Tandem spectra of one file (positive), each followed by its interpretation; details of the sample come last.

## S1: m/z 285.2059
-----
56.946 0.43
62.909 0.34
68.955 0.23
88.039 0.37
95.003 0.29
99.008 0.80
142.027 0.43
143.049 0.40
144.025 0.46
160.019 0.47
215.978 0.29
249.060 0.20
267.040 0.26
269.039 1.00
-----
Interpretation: Best ion formula, uncertain: C16H29O4+. Much of the strong signal is not assigned to this ion. Elutes at 2.6 min.

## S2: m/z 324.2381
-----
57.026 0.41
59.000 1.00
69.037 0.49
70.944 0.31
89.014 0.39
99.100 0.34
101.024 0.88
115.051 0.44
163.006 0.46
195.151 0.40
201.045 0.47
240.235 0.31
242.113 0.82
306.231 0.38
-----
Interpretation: No confident match or formula. Elutes at 2.6 min.

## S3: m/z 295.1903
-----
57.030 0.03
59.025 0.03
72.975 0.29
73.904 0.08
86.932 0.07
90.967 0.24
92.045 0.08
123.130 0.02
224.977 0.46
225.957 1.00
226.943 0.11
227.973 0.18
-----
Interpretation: Reads as siloxane background ion. A better scan would help confirm this. (p = 0.93). Elutes at 2.6 min.

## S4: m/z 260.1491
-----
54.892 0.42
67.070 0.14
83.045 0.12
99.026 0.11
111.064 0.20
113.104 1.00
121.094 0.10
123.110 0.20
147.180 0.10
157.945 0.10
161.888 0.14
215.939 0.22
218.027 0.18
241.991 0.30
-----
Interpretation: Best ion formula, uncertain: C12H22NO5+. A better scan would help confirm this. Much of the strong signal is not assigned to this ion. Elutes at 2.6 min.

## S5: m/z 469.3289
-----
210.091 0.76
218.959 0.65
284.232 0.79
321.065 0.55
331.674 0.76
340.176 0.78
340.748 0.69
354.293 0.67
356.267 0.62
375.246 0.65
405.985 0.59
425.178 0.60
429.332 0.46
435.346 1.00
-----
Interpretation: Best ion formula, uncertain: C28H46NaO4+. This ion alone may not settle the call. Elutes at 2.6 min.

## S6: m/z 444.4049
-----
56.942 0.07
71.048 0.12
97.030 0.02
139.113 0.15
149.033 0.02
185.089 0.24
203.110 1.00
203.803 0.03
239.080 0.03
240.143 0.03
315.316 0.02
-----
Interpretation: Ion formula C26H54NO4+; adduct and structure open. A better scan would help confirm this. Much of the strong signal is not assigned to this ion. Elutes at 2.6 min.

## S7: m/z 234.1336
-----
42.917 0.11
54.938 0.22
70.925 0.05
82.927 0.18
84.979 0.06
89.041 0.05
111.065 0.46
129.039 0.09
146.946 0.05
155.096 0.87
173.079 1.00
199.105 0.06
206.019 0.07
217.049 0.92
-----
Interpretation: Best ion formula, uncertain: C10H20NO5+. A better scan would help confirm this. Much of the strong signal is not assigned to this ion. Elutes at 2.6 min.

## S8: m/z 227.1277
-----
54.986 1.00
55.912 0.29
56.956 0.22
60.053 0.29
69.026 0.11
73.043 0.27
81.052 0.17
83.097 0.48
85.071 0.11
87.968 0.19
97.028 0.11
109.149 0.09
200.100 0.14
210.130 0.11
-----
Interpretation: Best ion formula, uncertain: C12H19O4+. Much of the strong signal is not assigned to this ion. Elutes at 2.6 min.

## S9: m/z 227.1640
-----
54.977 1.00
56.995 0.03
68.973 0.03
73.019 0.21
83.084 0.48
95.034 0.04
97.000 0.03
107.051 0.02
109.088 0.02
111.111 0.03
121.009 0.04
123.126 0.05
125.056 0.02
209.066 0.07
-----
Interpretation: Ion formula C13H23O3+; adduct and structure open. A better scan would help confirm this. Much of the strong signal is not assigned to this ion. Elutes at 2.6 min.

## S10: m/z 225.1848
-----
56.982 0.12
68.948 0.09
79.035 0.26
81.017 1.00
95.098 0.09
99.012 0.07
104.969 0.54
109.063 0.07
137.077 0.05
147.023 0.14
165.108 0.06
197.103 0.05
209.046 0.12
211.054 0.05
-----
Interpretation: Ion formula C14H25O2+; adduct and structure open. A better scan would help confirm this. Elutes at 2.6 min.

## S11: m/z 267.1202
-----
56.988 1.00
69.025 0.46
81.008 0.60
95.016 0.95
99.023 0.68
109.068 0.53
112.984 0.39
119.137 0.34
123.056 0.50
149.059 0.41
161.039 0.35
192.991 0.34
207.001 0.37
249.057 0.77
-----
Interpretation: Unknown. Elutes at 2.6 min.

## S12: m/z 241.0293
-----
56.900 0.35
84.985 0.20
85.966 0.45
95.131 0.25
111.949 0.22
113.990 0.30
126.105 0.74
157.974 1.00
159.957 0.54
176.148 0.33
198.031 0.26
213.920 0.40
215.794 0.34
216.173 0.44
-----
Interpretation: Best ion formula, uncertain: C12H10NaO2S+. This ion alone may not settle the call. Much of the strong signal is not assigned to this ion. Elutes at 2.6 min.

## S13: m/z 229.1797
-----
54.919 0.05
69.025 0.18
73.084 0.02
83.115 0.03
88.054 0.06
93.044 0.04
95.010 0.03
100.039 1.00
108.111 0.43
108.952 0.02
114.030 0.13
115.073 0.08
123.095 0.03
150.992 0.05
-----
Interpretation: Best ion formula, uncertain: C13H25O3+. Much of the strong signal is not assigned to this ion. Elutes at 2.6 min.

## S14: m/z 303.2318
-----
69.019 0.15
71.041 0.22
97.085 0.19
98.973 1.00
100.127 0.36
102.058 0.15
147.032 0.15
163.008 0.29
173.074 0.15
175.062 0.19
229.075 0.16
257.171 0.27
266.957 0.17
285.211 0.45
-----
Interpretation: Best ion formula, uncertain: C20H31O2+. Much of the strong signal is not assigned to this ion. Elutes at 2.6 min.

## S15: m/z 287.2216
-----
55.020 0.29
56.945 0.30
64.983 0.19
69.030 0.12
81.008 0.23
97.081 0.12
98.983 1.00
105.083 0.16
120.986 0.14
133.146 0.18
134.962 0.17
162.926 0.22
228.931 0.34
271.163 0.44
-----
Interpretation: Best ion formula, uncertain: C16H31O4+. A better scan would help confirm this. Much of the strong signal is not assigned to this ion. Elutes at 2.6 min.

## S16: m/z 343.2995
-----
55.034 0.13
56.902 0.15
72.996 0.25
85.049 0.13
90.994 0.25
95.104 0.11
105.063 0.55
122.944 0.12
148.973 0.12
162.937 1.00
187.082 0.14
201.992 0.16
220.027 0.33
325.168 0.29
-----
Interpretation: Unassigned. Elutes at 2.6 min.

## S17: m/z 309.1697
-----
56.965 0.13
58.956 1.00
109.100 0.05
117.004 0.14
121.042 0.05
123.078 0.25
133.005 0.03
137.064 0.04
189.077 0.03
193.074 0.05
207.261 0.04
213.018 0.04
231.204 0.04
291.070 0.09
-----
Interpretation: Best ion formula, uncertain: C17H25O5+. This ion alone may not settle the call. Much of the strong signal is not assigned to this ion. Elutes at 2.6 min.

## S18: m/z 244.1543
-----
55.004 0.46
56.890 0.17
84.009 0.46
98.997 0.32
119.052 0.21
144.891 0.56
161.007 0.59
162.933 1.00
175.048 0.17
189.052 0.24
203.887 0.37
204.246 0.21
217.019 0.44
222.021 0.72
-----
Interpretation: Best ion formula, uncertain: C12H22NO4+. Much of the strong signal is not assigned to this ion. Elutes at 2.6 min.

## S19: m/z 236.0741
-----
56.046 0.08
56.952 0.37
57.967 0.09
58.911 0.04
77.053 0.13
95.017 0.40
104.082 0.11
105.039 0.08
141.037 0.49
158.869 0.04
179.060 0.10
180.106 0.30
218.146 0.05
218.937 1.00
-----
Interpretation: Ion formula C12H14NO2S+; adduct and structure open. A better scan would help confirm this. Elutes at 2.6 min.

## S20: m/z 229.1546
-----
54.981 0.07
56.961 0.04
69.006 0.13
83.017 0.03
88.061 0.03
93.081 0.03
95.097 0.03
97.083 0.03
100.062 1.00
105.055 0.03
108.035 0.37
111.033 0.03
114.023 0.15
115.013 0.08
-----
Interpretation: Best ion formula, uncertain: C11H21N2O3+. A better scan would help confirm this. (p = 0.79). Elutes at 2.6 min.
Assigned peaks: 115.013 C3H3N2O3+

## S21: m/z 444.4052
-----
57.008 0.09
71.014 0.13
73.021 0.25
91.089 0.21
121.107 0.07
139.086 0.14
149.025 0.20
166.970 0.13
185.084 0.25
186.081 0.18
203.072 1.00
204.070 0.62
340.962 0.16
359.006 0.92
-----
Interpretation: Best ion formula, uncertain: C26H54NO4+. Much of the strong signal is not assigned to this ion. Elutes at 2.6 min.

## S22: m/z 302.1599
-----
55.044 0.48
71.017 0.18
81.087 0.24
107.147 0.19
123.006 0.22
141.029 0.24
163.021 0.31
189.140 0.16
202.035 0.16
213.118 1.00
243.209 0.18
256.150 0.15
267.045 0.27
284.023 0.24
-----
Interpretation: Ion formula C14H24NO6+; adduct and structure open. A better scan would help confirm this. Much of the strong signal is not assigned to this ion. Elutes at 2.6 min.

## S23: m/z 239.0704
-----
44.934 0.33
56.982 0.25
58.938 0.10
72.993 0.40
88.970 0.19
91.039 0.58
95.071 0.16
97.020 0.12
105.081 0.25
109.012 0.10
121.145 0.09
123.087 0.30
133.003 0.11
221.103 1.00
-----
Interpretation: Best ion formula, uncertain: C15H11O3+. A better scan would help confirm this. Elutes at 2.6 min.

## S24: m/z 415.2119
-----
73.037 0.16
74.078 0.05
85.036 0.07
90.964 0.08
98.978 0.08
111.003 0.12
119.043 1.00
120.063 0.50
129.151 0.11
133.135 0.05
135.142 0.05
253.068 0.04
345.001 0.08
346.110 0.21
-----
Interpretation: Best ion formula, uncertain: C24H31O6+. A better scan would help confirm this. Much of the strong signal is not assigned to this ion. Elutes at 2.6 min.

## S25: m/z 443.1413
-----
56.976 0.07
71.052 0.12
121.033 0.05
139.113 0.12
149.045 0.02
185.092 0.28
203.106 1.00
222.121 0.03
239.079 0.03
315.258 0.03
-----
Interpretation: Formula candidates: C17H23N4O10+ (score 0.16, explains 53%). Elutes at 2.6 min.

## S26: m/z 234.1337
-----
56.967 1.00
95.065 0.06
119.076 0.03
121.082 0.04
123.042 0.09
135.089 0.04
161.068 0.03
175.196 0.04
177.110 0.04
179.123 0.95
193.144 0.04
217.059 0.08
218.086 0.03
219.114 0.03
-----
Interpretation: Best ion formula, uncertain: C10H20NO5+. A better scan would help confirm this. Much of the strong signal is not assigned to this ion. Elutes at 2.6 min.

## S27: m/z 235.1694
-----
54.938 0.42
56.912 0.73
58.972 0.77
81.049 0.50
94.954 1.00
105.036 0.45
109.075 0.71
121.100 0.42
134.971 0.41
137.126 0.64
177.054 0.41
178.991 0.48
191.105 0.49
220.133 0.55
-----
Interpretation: Best ion formula, uncertain: C15H23O2+. Much of the strong signal is not assigned to this ion. Elutes at 2.6 min.

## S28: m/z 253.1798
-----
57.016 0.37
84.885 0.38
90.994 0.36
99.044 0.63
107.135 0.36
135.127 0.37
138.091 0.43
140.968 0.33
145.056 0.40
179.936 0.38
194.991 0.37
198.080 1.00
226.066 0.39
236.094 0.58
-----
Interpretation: Best ion formula, uncertain: C15H25O3+. Much of the strong signal is not assigned to this ion. Elutes at 2.6 min.

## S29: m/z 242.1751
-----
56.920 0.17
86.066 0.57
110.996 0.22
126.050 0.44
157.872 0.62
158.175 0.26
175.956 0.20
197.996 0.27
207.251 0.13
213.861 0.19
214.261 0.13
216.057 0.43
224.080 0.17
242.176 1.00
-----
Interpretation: No confident match or formula. Elutes at 2.6 min.

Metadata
Sample origin: Homo sapiens
MS platform: Orbitrap Eclipse
Material: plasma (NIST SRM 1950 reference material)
Method: MS/MS in quadrupole linear ion trap
Data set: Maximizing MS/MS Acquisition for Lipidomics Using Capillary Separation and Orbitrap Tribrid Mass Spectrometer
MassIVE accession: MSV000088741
